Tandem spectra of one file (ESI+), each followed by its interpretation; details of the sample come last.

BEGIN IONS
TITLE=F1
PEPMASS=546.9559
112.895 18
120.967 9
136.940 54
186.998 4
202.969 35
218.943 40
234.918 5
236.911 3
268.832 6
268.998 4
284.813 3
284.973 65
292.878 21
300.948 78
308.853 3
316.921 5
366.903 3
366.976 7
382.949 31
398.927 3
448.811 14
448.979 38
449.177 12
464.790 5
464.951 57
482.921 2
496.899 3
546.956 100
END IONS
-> Reads as inorganic or metal-containing ion. (p = 0.80). Retention time: 0.4 min.

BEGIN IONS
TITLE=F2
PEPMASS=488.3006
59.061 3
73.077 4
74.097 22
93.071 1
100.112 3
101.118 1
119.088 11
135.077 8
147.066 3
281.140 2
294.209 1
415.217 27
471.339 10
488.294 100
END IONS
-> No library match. Formula: undetermined. Low-mass fragments fit 100.112 C6H14N+, 74.097 C4H12N+, 73.077 C3H9N2+, 59.061 C2H7N2+. Retention time: 0.6 min.

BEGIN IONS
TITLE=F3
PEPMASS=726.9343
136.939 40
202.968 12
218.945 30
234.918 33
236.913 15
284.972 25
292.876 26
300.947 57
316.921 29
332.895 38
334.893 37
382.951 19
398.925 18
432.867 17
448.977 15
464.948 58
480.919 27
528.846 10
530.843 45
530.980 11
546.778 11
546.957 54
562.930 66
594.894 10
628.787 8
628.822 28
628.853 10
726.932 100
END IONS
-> Reads as salt cluster ion (C14H24O18PNa6K2+). (p = 0.54). Retention time: 0.4 min.

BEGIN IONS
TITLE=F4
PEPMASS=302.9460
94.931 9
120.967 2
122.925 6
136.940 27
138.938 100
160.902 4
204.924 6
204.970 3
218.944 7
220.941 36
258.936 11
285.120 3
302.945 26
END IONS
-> Reads as inorganic or metal-containing ion. (p = 0.80). Retention time: 0.5 min.

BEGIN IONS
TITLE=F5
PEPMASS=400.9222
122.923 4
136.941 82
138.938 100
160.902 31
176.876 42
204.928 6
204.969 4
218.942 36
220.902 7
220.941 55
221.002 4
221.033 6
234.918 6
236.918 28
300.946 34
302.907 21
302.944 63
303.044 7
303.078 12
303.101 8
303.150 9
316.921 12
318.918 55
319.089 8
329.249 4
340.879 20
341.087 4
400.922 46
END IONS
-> Reads as inorganic or metal-containing ion. (p = 0.80). Retention time: 0.5 min.

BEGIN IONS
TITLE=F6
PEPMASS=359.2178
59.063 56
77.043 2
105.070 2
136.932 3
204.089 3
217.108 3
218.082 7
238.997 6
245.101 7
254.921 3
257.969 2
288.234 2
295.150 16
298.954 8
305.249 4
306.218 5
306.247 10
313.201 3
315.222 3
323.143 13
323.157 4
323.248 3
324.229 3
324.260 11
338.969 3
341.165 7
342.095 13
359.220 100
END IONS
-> Tentative composition C20H32NaO4+. This ion alone may not settle the call. Much of the strong signal is not assigned to this ion. Retention time: 0.6 min.

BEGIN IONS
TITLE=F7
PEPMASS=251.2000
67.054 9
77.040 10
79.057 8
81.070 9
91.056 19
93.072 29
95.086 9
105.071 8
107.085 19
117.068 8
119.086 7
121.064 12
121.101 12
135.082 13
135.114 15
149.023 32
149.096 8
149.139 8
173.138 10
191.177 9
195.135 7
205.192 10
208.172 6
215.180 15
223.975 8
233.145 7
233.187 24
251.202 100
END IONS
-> The ion is C16H27O2+. Retention time: 0.6 min.

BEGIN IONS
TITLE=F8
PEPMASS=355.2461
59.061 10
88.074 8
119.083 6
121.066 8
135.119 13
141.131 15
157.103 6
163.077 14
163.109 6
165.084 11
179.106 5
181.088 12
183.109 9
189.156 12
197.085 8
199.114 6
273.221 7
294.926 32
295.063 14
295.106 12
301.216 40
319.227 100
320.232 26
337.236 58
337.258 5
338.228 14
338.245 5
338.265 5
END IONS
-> C20H35O5+; most likely C20H34O5 as [M+H]+. No structure assigned. (p = 0.86). Retention time: 0.5 min.
Peaks:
337.236 C20H33O4+ loss of H2O
319.227 C20H31O3+ loss of 2 H2O
301.216 C20H29O2+ loss of 3 H2O
273.221 C19H29O+ loss of CH6O4
179.106 C11H15O2+ loss of C9H20O3
163.077 C10H11O2+ loss of C10H24O3
121.066 C8H9O+

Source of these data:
Organism or sample type: Homo sapiens
Material: cultured liver cells
Method: positive mode QTOF
Strain: HepG2
Title: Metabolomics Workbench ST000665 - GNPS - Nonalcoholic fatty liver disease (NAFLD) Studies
